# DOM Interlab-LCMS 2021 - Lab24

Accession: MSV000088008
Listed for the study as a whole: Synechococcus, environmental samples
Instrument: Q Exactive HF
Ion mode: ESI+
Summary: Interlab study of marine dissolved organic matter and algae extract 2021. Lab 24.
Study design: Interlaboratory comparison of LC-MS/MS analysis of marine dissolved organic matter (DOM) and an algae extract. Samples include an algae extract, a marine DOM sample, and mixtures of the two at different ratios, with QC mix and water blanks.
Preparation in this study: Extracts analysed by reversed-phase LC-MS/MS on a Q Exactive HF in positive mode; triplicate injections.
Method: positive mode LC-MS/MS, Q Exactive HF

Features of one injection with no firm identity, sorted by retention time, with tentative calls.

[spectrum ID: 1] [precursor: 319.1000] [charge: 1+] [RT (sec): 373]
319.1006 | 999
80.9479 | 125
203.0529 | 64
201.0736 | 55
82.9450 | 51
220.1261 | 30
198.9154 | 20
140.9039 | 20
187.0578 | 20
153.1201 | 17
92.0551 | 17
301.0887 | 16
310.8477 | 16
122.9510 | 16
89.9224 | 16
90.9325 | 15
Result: C11H20NaO9+; most likely C11H20O9 as [M+Na]+. No structure assigned.

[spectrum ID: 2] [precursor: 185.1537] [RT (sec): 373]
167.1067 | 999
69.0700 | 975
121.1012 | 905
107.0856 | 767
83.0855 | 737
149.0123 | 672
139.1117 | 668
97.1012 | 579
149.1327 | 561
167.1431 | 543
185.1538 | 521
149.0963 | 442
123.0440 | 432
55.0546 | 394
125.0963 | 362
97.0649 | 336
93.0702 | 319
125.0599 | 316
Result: Ion formula C11H21O2+; adduct and structure open.
Peak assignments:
  185.1538 = precursor
  167.1431 = C11H19O+ loss of H2O
  149.1327 = C11H17+ loss of 2 H2O
  139.1117 = C9H15O+ loss of C2H6O
  125.0963 = C8H13O+ loss of C3H8O
  121.1012 = C9H13+ loss of C2H8O2
  107.0856 = C8H11+ loss of C3H10O2
  97.1012 = C7H13+ loss of C4H8O2
  97.0649 = C6H9O+ loss of C5H12O
  93.0702 = C7H9+ loss of C4H12O2
  83.0855 = C6H11+ loss of C5H10O2
  69.0700 = C5H9+ loss of C6H12O2
  55.0546 = C4H7+ loss of C7H14O2

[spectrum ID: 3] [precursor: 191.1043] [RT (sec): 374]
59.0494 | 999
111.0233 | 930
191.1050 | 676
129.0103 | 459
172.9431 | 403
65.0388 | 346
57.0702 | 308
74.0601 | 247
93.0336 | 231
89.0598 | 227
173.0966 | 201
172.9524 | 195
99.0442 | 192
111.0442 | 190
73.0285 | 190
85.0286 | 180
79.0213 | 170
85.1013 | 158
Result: Tentative composition C10H16NaO2+.

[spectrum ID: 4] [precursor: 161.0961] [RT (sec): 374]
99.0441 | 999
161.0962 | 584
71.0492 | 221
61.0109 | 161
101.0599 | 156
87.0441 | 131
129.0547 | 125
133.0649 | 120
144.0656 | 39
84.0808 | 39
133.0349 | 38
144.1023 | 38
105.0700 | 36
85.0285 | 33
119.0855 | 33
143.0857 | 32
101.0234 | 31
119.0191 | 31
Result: Ion formula C11H13O+; adduct and structure open. A better scan would help confirm this.

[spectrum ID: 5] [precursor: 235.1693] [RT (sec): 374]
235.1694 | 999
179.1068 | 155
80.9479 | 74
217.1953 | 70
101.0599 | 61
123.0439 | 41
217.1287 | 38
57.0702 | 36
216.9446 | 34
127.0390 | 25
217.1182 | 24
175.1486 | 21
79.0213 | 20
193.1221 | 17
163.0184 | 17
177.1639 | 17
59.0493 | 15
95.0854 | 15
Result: C15H23O2+; most likely C15H22O2 as [M+H]+. No structure assigned.
Candidates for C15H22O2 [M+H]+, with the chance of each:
  0.09 3,5-Di-tert-butylsalicylaldehyde, CC(C)(C)c1cc(C=O)c(O)c(C(C)(C)C)c1
  0.07 3,5-Ditert-butyl-4-hydroxybenzaldehyde, CC(C)(C)c1cc(C=O)cc(C(C)(C)C)c1O
  0.84 not listed
Peak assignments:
  235.1694 = precursor
  193.1221 = C12H17O2+ loss of C3H6
  179.1068 = C11H15O2+ loss of C4H8
  177.1639 = C13H21+ loss of C2H2O2
  175.1486 = C13H19+ loss of C2H4O2
  123.0439 = C7H7O2+ loss of C8H16
  101.0599 = C5H9O2+ loss of C10H14
  95.0854 = C7H11+ loss of C8H12O2
  59.0493 = C3H7O+ loss of C12H16O
  57.0702 = C4H9+ loss of C11H14O2

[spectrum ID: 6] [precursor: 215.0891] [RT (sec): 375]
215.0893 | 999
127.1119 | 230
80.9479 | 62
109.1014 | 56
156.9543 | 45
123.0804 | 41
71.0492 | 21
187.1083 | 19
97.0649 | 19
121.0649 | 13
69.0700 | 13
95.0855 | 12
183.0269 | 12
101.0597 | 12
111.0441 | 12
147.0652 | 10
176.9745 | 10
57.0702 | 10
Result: C8H16NaO5+; most likely C8H16O5 as [M+Na]+. No structure assigned.
Peak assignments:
  215.0893 = precursor
  147.0652 = C6H11O4+ loss of C2H5NaO
  123.0804 = C8H11O+ loss of H5NaO4
  121.0649 = C8H9O+ loss of H7NaO4
  111.0441 = C6H7O2+ loss of C2H9NaO3
  101.0597 = C5H9O2+ loss of C3H7NaO3
  97.0649 = C6H9O+ loss of C2H7NaO4
  95.0855 = C7H11+ loss of CH5NaO5
  71.0492 = C4H7O+ loss of C4H9NaO4
  69.0700 = C5H9+ loss of C3H7NaO5
  57.0702 = C4H9+ loss of C4H7NaO5

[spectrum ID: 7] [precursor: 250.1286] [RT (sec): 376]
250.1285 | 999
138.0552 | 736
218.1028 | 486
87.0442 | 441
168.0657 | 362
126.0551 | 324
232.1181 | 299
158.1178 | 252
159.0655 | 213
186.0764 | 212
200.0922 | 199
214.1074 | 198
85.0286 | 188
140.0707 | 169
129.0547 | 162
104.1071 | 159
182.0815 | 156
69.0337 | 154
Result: C10H20NO6+; most likely C10H19NO6 as [M+H]+. No structure assigned. Likely class: Organooxygen compounds.
Peak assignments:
  250.1285 = precursor
  232.1181 = C10H18NO5+ loss of H2O
  218.1028 = C9H16NO5+ loss of CH4O
  214.1074 = C10H16NO4+ loss of 2 H2O
  200.0922 = C9H14NO4+ loss of CH6O2
  186.0764 = C8H12NO4+ loss of C2H8O2
  182.0815 = C9H12NO3+ loss of CH8O3
  168.0657 = C8H10NO3+ loss of C2H10O3
  159.0655 = C7H11O4+ loss of C3H9NO2
  158.1178 = C8H16NO2+ loss of C2H4O4
  140.0707 = C7H10NO2+ loss of C3H10O4
  138.0552 = C7H8NO2+ loss of C3H12O4
  129.0547 = C6H9O3+ loss of C4H11NO3
  126.0551 = C6H8NO2+ loss of C4H12O4
  104.1071 = C5H14NO+ loss of C5H6O5
  87.0442 = C4H7O2+ loss of C6H13NO4
  85.0286 = C4H5O2+ loss of C6H15NO4
  69.0337 = C4H5O+ loss of C6H15NO5

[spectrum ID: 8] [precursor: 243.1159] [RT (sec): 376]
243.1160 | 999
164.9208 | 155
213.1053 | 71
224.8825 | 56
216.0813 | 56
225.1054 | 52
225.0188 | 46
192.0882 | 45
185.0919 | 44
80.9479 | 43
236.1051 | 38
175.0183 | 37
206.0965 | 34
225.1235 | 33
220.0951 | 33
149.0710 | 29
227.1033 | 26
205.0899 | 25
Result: Mass differences fit H2O to 225.1054, CH2O to 213.1053. No confident formula. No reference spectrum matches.

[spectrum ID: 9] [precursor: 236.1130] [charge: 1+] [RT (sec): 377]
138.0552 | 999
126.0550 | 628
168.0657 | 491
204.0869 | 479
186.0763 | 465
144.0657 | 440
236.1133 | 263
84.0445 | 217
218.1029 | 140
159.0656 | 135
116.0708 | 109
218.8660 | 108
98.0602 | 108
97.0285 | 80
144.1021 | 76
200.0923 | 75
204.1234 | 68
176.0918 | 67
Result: [M+H]+ of C9H17NO6; probably Methyl 2-acetamido-2-deoxy-glucopyranoside, COC1OC(CO)C(O)C(O)C1NC(C)=O or a near isomer. Likely class: Organooxygen compounds.
Peak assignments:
  236.1133 = precursor
  218.1029 = C9H16NO5+ loss of H2O
  204.0869 = C8H14NO5+ loss of CH4O
  200.0923 = C9H14NO4+ loss of 2 H2O
  186.0763 = C8H12NO4+ loss of CH6O2
  176.0918 = C7H14NO4+ loss of C2H4O2
  168.0657 = C8H10NO3+ loss of CH8O3
  159.0656 = C7H11O4+ loss of C2H7NO2
  144.1021 = C7H14NO2+ loss of C2H4O4
  144.0657 = C6H10NO3+ loss of C3H8O3
  138.0552 = C7H8NO2+ loss of C2H10O4
  126.0550 = C6H8NO2+ loss of C3H10O4
  116.0708 = C5H10NO2+ loss of C4H8O4
  98.0602 = C5H8NO+ loss of C4H10O5
  97.0285 = C5H5O2+ loss of C4H13NO4
  84.0445 = C4H6NO+ loss of C5H12O5

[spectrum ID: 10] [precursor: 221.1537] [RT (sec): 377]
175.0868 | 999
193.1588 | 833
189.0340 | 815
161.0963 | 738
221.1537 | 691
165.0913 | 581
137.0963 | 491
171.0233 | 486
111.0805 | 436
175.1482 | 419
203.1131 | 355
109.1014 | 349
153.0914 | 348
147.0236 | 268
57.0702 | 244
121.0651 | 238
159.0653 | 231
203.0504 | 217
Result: C14H21O2+; most likely C14H20O2 as [M+H]+. No structure assigned.
Peak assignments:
  221.1537 = precursor
  193.1588 = C13H21O+ loss of CO
  175.1482 = C13H19+ loss of CH2O2
  165.0913 = C10H13O2+ loss of C4H8
  161.0963 = C11H13O+ loss of C3H8O
  153.0914 = C9H13O2+ loss of C5H8
  137.0963 = C9H13O+ loss of C5H8O
  121.0651 = C8H9O+ loss of C6H12O
  111.0805 = C7H11O+ loss of C7H10O
  109.1014 = C8H13+ loss of C6H8O2
  57.0702 = C4H9+ loss of C10H12O2

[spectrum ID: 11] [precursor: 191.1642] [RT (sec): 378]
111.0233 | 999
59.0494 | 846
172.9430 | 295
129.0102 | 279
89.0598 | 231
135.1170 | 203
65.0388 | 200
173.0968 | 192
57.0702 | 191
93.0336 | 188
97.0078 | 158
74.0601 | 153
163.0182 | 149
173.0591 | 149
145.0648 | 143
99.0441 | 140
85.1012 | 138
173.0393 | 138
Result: C10H23O3+; most likely C10H22O3 as [M+H]+. No structure assigned.

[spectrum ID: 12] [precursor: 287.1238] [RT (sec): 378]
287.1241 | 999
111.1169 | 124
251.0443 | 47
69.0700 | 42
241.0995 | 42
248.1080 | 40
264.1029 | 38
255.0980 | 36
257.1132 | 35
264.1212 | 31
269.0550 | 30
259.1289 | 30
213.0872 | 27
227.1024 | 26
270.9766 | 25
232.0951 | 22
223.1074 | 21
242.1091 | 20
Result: Mass differences fit CO to 259.1289, CH2O to 257.1132, CH4O to 255.0980, C2H4O2 to 227.1024. Small ions: 111.1169 C8H15+, 69.0700 C5H9+. No confident formula. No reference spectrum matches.

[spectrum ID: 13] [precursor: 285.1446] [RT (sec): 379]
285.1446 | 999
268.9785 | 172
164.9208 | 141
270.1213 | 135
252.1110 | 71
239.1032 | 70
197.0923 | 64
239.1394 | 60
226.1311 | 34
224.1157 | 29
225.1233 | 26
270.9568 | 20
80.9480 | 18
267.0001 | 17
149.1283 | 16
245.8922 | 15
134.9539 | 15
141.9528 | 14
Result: Tentative composition C13H21N2O5+.
Peak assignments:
  285.1446 = precursor
  270.1213 = C12H18N2O5+•
  252.1110 = C12H16N2O4+•
  239.1394 = C12H19N2O3+ loss of CH2O2
  239.1032 = C11H15N2O4+ loss of C2H6O
  226.1311 = C11H18N2O3+•
  225.1233 = C11H17N2O3+ loss of C2H4O2
  224.1157 = C11H16N2O3+•
  197.0923 = C9H13N2O3+ loss of C4H8O2
  149.1283 = C6H17N2O2+ loss of C7H4O3

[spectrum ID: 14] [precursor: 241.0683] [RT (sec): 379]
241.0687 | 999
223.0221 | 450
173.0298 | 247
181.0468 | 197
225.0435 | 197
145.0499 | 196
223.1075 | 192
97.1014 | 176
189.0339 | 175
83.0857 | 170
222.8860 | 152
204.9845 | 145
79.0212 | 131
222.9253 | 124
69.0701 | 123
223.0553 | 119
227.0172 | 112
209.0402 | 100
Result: Ion formula C9H14NaO6+; adduct and structure open. A better scan would help confirm this.

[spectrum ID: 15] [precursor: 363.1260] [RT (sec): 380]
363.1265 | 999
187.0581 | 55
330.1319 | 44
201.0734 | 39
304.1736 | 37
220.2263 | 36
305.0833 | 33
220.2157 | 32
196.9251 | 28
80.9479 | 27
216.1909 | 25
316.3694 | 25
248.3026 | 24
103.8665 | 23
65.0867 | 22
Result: Tentative composition C13H24NaO10+. A better scan would help confirm this.

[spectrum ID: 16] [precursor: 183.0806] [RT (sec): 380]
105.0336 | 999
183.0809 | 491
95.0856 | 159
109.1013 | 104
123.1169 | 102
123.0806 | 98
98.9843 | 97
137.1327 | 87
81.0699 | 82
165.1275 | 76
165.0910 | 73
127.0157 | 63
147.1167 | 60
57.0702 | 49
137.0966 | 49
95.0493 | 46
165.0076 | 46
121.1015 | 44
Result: [M+H]+ of C13H10O; a weak lead is Benzophenone, O=C(c1ccccc1)c1ccccc1 or something close to it.
Candidates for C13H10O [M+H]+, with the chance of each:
  0.25 Benzophenone, O=C(c1ccccc1)c1ccccc1
  0.75 not listed
Peak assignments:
  183.0809 = precursor
  105.0336 = C7H5O+ loss of C6H6
  95.0493 = C6H7O+ loss of C7H4

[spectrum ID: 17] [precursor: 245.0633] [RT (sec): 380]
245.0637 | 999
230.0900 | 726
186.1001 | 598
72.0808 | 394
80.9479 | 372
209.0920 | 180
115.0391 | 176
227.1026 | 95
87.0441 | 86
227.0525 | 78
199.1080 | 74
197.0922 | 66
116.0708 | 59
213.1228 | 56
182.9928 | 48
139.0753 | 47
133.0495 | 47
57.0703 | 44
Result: Mass differences fit H2O to 227.0525. Small ions: 133.0495 C5H9O4+, 115.0391 C5H7O3+, 87.0441 C4H7O2+, 57.0703 C4H9+. No confident formula. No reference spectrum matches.

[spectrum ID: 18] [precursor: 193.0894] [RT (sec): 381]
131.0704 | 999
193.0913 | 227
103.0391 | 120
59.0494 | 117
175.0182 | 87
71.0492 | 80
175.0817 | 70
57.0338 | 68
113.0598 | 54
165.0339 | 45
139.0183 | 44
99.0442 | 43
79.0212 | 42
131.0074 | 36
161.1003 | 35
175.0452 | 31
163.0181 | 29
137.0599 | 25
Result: Tentative composition C8H17O3S+.
Peak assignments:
  193.0913 = precursor
  131.0704 = C6H11O3+ loss of C2H6S
  113.0598 = C6H9O2+ loss of C2H8OS
  103.0391 = C4H7O3+ loss of C4H10S
  99.0442 = C5H7O2+ loss of C3H10OS
  79.0212 = C2H7OS+ loss of C6H10O2
  71.0492 = C4H7O+ loss of C4H10O2S
  59.0494 = C3H7O+ loss of C5H10O2S
  57.0338 = C3H5O+ loss of C5H12O2S

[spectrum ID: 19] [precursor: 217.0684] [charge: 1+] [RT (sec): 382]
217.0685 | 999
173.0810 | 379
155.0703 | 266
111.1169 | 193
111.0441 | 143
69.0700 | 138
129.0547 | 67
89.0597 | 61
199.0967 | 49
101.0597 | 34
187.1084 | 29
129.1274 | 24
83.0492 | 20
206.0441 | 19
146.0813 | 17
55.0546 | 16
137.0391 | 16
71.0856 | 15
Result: Tentative composition C7H14NaO6+. This ion alone may not settle the call.

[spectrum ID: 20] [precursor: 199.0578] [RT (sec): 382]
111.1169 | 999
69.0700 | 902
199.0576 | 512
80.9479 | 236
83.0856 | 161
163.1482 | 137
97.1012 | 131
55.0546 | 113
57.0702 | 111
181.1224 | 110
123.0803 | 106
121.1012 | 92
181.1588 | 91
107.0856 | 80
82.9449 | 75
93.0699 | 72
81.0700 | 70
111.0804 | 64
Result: Tentative composition C7H12NaO5+.

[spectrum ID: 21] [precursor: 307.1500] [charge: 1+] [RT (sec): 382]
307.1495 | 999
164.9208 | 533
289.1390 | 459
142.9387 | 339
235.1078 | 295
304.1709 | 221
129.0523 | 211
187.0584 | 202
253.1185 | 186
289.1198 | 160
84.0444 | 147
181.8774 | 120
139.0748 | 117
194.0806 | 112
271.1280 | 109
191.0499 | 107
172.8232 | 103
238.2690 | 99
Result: Tentative composition C12H23N2O7+. A better scan would help confirm this.

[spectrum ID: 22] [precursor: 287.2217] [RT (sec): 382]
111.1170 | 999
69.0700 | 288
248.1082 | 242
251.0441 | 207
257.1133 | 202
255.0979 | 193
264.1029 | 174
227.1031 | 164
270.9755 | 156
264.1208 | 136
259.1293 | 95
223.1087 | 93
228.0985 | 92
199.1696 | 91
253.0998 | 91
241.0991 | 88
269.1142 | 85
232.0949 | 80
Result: Tentatively 2,2,4-Trimethyl-1,3-pentadienol diisobutyrate, CC(C)C(=O)OCC(C)(C)C(OC(=O)C(C)C)C(C)C (C16H30O4, [M+H]+).

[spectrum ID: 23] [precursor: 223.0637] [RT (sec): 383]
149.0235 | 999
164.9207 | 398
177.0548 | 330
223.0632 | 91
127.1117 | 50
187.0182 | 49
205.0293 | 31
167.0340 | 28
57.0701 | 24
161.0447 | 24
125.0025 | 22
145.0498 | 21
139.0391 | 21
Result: Probably not a sample metabolite as such: calcium adduct ion, CaC10H15O3+.

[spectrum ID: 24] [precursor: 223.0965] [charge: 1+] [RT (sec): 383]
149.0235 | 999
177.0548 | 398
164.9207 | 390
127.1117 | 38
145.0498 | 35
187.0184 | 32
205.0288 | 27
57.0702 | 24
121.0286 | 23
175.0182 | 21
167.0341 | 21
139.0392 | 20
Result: [M+H]+ of C12H14O4, probably Diethyl phthalate, CCOC(=O)c1ccccc1C(=O)OCC.
Candidates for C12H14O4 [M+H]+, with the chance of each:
  0.76 Diethyl phthalate, CCOC(=O)c1ccccc1C(=O)OCC
  0.24 not listed
Peak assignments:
  177.0548 = C10H9O3+ loss of C2H6O
  149.0235 = C8H5O3+ loss of C4H10O

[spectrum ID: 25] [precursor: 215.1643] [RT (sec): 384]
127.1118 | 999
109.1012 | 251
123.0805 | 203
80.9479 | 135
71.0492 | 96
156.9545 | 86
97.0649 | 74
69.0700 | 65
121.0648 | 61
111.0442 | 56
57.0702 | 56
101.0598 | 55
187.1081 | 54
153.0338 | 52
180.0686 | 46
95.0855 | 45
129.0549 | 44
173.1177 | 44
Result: C12H23O3+; most likely C12H22O3 as [M+H]+. No structure assigned.
Peak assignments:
  173.1177 = C9H17O3+ loss of C3H6
  129.0549 = C6H9O3+ loss of C6H14
  127.1118 = C8H15O+ loss of C4H8O2
  111.0442 = C6H7O2+ loss of C6H16O
  109.1012 = C8H13+ loss of C4H10O3
  101.0598 = C5H9O2+ loss of C7H14O
  97.0649 = C6H9O+ loss of C6H14O2
  95.0855 = C7H11+ loss of C5H12O3
  71.0492 = C4H7O+ loss of C8H16O2
  69.0700 = C5H9+ loss of C7H14O3
  57.0702 = C4H9+ loss of C8H14O3
